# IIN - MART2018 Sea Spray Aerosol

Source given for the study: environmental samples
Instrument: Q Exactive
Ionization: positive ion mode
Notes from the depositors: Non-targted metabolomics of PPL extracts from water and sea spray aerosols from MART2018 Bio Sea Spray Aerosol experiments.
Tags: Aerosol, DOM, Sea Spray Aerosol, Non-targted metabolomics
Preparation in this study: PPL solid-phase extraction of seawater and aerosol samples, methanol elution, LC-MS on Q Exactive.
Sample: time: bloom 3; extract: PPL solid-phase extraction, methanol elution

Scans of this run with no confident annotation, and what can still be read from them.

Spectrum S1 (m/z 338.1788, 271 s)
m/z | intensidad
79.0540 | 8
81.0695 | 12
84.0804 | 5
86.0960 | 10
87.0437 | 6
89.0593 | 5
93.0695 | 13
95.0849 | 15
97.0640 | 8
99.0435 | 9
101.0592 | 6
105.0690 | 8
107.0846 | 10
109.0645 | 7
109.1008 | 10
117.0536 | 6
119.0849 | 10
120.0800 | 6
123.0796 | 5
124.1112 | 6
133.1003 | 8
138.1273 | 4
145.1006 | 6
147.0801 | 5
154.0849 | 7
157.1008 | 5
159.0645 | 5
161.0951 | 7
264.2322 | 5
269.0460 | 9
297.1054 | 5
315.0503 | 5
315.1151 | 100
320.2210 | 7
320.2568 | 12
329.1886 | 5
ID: Reads as metal adduct ion. Confidence 0.55.

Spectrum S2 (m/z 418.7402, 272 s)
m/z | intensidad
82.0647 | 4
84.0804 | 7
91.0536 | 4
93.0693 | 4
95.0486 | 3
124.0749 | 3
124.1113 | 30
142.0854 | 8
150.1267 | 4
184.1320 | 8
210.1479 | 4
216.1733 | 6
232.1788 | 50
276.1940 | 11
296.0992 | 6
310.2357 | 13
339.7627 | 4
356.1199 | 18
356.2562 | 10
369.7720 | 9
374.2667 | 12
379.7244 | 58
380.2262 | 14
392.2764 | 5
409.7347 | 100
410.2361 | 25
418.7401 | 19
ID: Fragments with one fitting formula: 142.0854 C7H12NO2+, 124.1113 C8H14N+, 84.0804 C5H10N+. No confident formula. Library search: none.

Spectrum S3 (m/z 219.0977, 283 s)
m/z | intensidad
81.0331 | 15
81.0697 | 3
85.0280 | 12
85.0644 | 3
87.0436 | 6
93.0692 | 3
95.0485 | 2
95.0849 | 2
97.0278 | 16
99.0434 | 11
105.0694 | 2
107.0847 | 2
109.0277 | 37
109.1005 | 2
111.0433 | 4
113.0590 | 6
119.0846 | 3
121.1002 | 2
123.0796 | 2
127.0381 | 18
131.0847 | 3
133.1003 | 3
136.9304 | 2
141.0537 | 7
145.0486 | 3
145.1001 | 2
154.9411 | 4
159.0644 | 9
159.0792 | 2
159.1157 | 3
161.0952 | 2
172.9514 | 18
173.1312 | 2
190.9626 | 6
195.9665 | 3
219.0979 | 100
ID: Likely Loliolide, CC1(C)CC(O)CC2(C)OC(=O)C=C12 (C11H16O3, [M+Na]+). Class: Benzofurans. Another ion of the same compound would help confirm this. Confidence 0.79.
Fragment ions: 81.0331 C5H5O+; 81.0697 C6H9+; 85.0280 C4H5O2+; 85.0644 C5H9O+; 87.0436 C4H7O2+; 93.0692 C7H9+; 95.0485 C6H7O+; 95.0849 C7H11+; 97.0278 C5H5O2+; 99.0434 C5H7O2+; 105.0694 C8H9+; 107.0847 C8H11+; 109.0277 C6H5O2+; 109.1005 C8H13+; 111.0433 C6H7O2+; 113.0590 C6H9O2+; 119.0846 C9H11+; 121.1002 C9H13+ (C2H3NaO3 lost); 123.0796 C8H11O+ (C3H5NaO2 lost); 127.0381 C6H7O3+ (C5H9Na lost); 131.0847 C10H11+ (CH5NaO3 lost); 133.1003 C10H13+ (CH3NaO3 lost); 141.0537 C7H9O3+ (C4H7Na lost); 145.1001 C11H13+ (H3NaO3 lost); 159.0792 C11H11O+ (H5NaO2 lost); 161.0952 C11H13O+ (H3NaO2 lost); 219.0979 C11H16NaO3+ (precursor)

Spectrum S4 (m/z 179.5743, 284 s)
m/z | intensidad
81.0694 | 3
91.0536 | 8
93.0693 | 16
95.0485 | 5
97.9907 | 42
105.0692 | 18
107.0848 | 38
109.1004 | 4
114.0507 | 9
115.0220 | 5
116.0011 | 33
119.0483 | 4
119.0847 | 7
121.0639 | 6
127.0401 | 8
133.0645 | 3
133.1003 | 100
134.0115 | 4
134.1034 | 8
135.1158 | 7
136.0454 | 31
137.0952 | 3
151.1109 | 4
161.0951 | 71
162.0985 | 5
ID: No confident formula. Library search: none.

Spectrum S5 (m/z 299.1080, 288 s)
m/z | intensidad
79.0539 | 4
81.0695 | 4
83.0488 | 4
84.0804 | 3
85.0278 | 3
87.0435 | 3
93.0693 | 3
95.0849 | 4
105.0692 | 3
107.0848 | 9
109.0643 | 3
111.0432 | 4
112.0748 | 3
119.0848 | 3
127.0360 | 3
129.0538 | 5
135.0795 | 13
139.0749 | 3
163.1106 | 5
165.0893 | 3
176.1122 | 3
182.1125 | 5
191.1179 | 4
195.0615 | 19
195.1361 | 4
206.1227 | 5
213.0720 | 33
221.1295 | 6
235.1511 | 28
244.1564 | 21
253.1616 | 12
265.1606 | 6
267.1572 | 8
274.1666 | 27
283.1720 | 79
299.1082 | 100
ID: Ion formula probably C12H20NaO7+. This spectrum alone may not be enough to confirm it. Some main peaks are unassigned, so the spectrum may be mixed.

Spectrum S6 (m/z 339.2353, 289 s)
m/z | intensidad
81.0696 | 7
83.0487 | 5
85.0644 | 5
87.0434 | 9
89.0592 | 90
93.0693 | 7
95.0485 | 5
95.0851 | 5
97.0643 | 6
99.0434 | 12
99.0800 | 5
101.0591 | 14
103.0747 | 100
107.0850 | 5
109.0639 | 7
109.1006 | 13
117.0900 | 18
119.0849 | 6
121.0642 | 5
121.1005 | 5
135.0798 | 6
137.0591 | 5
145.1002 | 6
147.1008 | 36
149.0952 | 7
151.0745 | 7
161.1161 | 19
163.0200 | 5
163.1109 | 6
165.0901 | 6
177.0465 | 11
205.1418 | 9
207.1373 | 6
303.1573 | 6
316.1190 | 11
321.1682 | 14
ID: C16H35O7+; most likely C16H34O7 as [M+H]+. No structure assigned. Confidence 0.82.
Fragment ions: 81.0696 C6H9+; 83.0487 C5H7O+; 85.0644 C5H9O+; 87.0434 C4H7O2+; 89.0592 C4H9O2+; 93.0693 C7H9+; 95.0485 C6H7O+; 95.0851 C7H11+; 97.0643 C6H9O+; 99.0434 C5H7O2+; 99.0800 C6H11O+; 101.0591 C5H9O2+; 103.0747 C5H11O2+; 107.0850 C8H11+; 109.0639 C7H9O+; 109.1006 C8H13+; 117.0900 C6H13O2+; 119.0849 C9H11+; 121.0642 C8H9O+; 121.1005 C9H13+; 135.0798 C9H11O+; 137.0591 C8H9O2+; 145.1002 C11H13+; 147.1008 C7H15O3+; 149.0952 C10H13O+; 151.0745 C9H11O2+; 161.1161 C8H17O3+; 163.1109 C11H15O+; 165.0901 C10H13O2+; 205.1418 C10H21O4+; 207.1373 C13H19O2+

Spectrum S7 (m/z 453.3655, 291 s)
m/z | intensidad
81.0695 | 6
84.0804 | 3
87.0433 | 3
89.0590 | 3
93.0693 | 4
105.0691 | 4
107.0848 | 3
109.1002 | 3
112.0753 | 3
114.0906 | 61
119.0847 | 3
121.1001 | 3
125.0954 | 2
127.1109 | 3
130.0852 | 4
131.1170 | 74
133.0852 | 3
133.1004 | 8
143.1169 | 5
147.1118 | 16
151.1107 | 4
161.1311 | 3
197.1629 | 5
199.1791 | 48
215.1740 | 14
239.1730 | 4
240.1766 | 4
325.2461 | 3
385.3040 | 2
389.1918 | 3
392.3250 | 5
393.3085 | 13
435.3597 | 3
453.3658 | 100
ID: C26H49N2O4+; most likely C26H48N2O4 as [M+H]+. No structure assigned. Confidence 0.71.
Fragment ions: 81.0695 C6H9+; 93.0693 C7H9+; 105.0691 C8H9+; 107.0848 C8H11+; 112.0753 C6H10NO+; 114.0906 C6H12NO+; 119.0847 C9H11+; 121.1001 C9H13+; 127.1109 C8H15O+; 130.0852 C6H12NO2+; 131.1170 C6H15N2O+; 133.1004 C10H13+; 143.1169 C7H15N2O+; 147.1118 C6H15N2O2+; 151.1107 C10H15O+; 197.1629 C11H21N2O+; 199.1791 C11H23N2O+; 215.1740 C11H23N2O2+; 239.1730 C13H23N2O2+; 325.2461 C18H33N2O3+; 393.3085 C23H41N2O3+ (C3H8O lost); 453.3658 C26H49N2O4+ (precursor)

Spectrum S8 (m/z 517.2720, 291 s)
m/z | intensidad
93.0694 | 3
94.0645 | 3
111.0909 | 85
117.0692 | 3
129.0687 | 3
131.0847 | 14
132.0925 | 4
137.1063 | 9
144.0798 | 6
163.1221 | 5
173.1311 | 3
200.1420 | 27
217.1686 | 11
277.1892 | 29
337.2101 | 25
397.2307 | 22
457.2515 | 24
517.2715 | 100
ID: C24H41N2O10+; most likely C24H40N2O10 as [M+H]+. No structure assigned. Confidence 0.72.
Fragment ions: 111.0909 C6H11N2+; 131.0847 C10H11+; 137.1063 C8H13N2+; 144.0798 C10H10N+; 163.1221 C10H15N2+; 200.1420 C14H18N+; 217.1686 C14H21N2+; 277.1892 C16H25N2O2+; 337.2101 C18H29N2O4+; 397.2307 C20H33N2O6+; 457.2515 C22H37N2O8+ (C2H4O2 lost); 517.2715 C24H41N2O10+ (precursor)

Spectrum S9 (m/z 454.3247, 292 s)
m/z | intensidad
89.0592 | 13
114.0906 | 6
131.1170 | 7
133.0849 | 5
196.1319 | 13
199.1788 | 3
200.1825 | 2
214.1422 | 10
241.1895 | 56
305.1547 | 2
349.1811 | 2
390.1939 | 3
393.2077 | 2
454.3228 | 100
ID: Tentative formulas, best first: C24H44N3O5+ (score 0.63, explains 68%). The first would be C24H43N3O5 as [M+H]+. Assuming C24H44N3O5+: fragments: 241.1895 C13H25N2O2+, 214.1422 C11H20NO3+, 199.1788 C11H23N2O+, 196.1319 C11H18NO2+, 131.1170 C6H15N2O+, 114.0906 C6H12NO+. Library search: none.

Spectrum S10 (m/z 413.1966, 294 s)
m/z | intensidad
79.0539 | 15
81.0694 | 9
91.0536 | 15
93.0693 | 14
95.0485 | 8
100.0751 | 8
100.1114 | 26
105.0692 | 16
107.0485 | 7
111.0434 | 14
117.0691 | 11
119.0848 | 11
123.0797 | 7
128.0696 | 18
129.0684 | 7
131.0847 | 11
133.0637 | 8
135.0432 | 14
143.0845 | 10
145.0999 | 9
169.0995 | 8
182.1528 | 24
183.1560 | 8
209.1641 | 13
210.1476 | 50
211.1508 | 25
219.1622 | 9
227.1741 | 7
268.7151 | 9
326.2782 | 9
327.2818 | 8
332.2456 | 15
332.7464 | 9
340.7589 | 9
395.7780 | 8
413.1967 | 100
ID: Fragments with one fitting formula: 145.0999 C11H13+, 143.0845 C11H11+, 131.0847 C10H11+, 128.0696 C6H10NO2+, 123.0797 C8H11O+, 119.0848 C9H11+, 117.0691 C9H9+, 111.0434 C6H7O2+, 107.0485 C7H7O+, 105.0692 C8H9+, 100.1114 C6H14N+, 100.0751 C5H10NO+, 95.0485 C6H7O+, 93.0693 C7H9+, 91.0536 C7H7+, 81.0694 C6H9+, 79.0539 C6H7+. Often a marker: 91.0536 (benzyl or tropylium); isomers are possible. No confident formula. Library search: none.

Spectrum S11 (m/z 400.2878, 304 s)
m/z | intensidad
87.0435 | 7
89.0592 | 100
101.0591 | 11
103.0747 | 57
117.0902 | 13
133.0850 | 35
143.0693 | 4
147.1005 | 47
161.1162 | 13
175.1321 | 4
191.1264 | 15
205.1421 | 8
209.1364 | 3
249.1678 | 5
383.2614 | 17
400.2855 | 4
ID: C18H42NO8+; most likely C18H38O8 as [M+NH4]+. No structure assigned. Class: Organooxygen compounds. Confidence 0.85.
Fragment ions: 87.0435 C4H7O2+; 89.0592 C4H9O2+; 101.0591 C5H9O2+; 103.0747 C5H11O2+; 117.0902 C6H13O2+; 133.0850 C6H13O3+; 147.1005 C7H15O3+; 161.1162 C8H17O3+; 191.1264 C9H19O4+; 205.1421 C10H21O4+; 383.2614 C18H39O8+ (NH3 lost); 400.2855 C18H42NO8+ (precursor)

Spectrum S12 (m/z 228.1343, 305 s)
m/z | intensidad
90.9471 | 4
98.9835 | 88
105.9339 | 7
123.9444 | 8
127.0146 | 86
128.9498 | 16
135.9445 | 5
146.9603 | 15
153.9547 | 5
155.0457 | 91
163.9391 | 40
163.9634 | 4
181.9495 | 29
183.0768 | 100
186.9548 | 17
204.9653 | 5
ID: Ion formula probably C8H23NO4P+. This spectrum alone may not be enough to confirm it. Confidence 0.81.
Chance of each structure for C8H19O4P [M+NH4]+: butyl diethyl phosphate, CCCCOP(=O)(OCC)OCC: 0.29; not listed: 0.71
Fragment ions: 98.9835 H4O4P+; 127.0146 C2H8O4P+; 155.0457 C4H12O4P+ (C4H11N lost); 183.0768 C6H16O4P+ (C2H7N lost)

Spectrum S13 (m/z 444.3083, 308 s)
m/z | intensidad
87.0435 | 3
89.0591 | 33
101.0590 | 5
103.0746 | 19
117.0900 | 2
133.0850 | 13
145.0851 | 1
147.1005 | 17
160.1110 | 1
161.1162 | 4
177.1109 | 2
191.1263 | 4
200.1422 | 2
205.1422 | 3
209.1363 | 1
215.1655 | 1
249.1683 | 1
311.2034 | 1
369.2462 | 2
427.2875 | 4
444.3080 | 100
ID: Fragments with one fitting formula: 161.1162 C8H17O3+, 147.1005 C7H15O3+, 133.0850 C6H13O3+, 117.0900 C6H13O2+, 103.0746 C5H11O2+, 101.0590 C5H9O2+, 89.0591 C4H9O2+, 87.0435 C4H7O2+. Often a marker: 133.0850 (polyethylene glycol unit), 89.0591 (polyethylene glycol unit); isomers are possible. No confident formula. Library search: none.

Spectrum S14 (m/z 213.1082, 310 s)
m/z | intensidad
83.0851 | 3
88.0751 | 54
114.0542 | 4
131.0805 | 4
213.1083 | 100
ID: The ion is C9H18NaO4+. Another ion of the same compound would help confirm this.

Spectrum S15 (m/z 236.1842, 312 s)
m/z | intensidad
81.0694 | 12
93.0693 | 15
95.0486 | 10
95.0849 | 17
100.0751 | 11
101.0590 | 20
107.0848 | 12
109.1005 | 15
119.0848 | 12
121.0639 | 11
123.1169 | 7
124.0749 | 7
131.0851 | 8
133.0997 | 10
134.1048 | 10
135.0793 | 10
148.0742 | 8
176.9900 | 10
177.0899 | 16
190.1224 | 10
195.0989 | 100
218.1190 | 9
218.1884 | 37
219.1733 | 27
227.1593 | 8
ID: No confident formula. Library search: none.

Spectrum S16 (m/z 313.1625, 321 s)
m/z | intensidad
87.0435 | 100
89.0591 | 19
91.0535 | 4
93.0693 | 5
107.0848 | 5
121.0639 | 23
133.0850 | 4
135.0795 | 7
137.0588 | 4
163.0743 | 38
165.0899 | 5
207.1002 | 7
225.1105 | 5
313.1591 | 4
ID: C16H25O6+; most likely C16H24O6 as [M+H]+. No structure assigned. Confidence 0.77.
Fragment ions: 87.0435 C4H7O2+; 89.0591 C4H9O2+; 93.0693 C7H9+; 107.0848 C8H11+; 121.0639 C8H9O+; 135.0795 C9H11O+; 137.0588 C8H9O2+; 163.0743 C10H11O2+; 165.0899 C10H13O2+; 207.1002 C12H15O3+; 225.1105 C12H17O4+ (C4H8O2 lost); 313.1591 C16H25O6+ (precursor)
